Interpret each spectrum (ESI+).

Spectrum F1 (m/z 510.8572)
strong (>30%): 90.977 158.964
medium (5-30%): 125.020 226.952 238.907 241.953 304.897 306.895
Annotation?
Likely inorganic or metal-containing ion. tR 543 s.

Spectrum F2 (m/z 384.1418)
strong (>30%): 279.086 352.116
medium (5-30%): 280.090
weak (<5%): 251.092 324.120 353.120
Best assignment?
Best ion formula, uncertain: C19H23NNaO6+. Another ion of the same compound would help confirm this. tR 314 s.
Annotated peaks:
279.086 C14H15O6+ (C5H8NNa lost)
352.116 C18H19NNaO5+ (CH4O lost)

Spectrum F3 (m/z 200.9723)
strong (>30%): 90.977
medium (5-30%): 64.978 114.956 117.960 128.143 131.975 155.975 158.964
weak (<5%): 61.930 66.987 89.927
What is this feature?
Likely inorganic or metal-containing ion. tR 526 s.

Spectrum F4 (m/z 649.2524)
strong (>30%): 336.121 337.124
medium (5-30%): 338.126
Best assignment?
Composition C36H38N2NaO8+; not identified further. Another ion of the same compound would help confirm this. tR 321 s.

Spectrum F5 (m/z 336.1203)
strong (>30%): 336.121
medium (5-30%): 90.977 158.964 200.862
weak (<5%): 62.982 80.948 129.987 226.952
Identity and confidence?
Composition C18H19NNaO4+; not identified further. Another ion of the same compound would help confirm this. tR 499 s.

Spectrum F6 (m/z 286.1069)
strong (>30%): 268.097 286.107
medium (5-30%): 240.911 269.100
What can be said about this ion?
[M+H]+ of C16H15NO4; a weak lead is Coumarin 343, O=C(O)c1cc2cc3c4c(c2oc1=O)CCCN4CCC3 or something close to it. tR 288 s.
Annotated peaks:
268.097 C16H14NO3+ (H2O lost)
286.107 C16H16NO4+ precursor
Structure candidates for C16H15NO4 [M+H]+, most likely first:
Coumarin 343, O=C(O)c1cc2cc3c4c(c2oc1=O)CCCN4CCC3 (0.45)
something else (0.55)

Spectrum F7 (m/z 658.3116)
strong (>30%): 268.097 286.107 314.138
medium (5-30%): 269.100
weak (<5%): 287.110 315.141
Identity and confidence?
No annotation. tR 320 s.

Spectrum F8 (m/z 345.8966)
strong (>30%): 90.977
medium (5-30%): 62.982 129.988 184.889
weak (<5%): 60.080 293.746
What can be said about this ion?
Likely inorganic or metal-containing ion. tR 537 s.

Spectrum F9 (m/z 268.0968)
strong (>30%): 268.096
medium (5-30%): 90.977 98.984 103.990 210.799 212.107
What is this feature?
Best ion formula, uncertain: C16H14NO3+. tR 409 s.
